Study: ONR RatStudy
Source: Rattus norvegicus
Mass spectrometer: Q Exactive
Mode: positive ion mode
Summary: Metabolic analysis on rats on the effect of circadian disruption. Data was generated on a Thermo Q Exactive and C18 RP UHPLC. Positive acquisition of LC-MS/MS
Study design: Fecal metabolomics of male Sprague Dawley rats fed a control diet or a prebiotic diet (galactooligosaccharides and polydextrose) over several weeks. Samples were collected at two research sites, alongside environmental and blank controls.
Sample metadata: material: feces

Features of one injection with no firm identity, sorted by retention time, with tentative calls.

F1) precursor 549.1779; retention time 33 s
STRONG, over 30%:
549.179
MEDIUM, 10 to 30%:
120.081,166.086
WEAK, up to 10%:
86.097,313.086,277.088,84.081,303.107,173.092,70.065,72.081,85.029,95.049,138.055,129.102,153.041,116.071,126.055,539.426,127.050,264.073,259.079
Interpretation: By mass alone: 173.092 C7H13N2O3+, 138.055 C7H8NO2+, 127.050 C5H7N2O2+, 120.081 C8H10N+, 116.071 C5H10NO2+, 86.097 C5H12N+, 85.029 C4H5O2+, 84.081 C5H10N+, 72.081 C4H10N+, 70.065 C4H8N+. Tentative formulas, best first: C19H29N6O13+ (score 0.08, explains 97%). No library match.

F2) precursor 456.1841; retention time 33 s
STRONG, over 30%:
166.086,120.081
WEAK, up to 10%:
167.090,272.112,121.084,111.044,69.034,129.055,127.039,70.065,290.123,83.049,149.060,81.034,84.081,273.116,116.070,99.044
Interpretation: Ion C21H30NO10+, likely [M+H]+ of C21H29NO10; structure open. Class: Carboxylic acids and derivatives. (p = 0.72).
Annotated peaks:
- m/z 69.034 C4H5O+
- m/z 111.044 C6H7O2+
- m/z 120.081 C8H10N+
- m/z 127.039 C6H7O3+
- m/z 129.055 C6H9O3+
- m/z 166.086 C9H12NO2+
- m/z 272.112 C12H18NO6+

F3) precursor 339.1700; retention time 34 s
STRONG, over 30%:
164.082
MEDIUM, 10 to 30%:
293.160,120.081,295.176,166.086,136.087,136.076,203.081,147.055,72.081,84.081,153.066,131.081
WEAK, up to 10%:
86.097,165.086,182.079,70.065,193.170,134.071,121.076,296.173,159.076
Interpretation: By mass alone: 159.076 C6H11N2O3+, 131.081 C5H11N2O2+, 121.076 C7H9N2+, 120.081 C8H10N+, 86.097 C5H12N+, 84.081 C5H10N+, 72.081 C4H10N+, 70.065 C4H8N+. No confident formula. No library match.
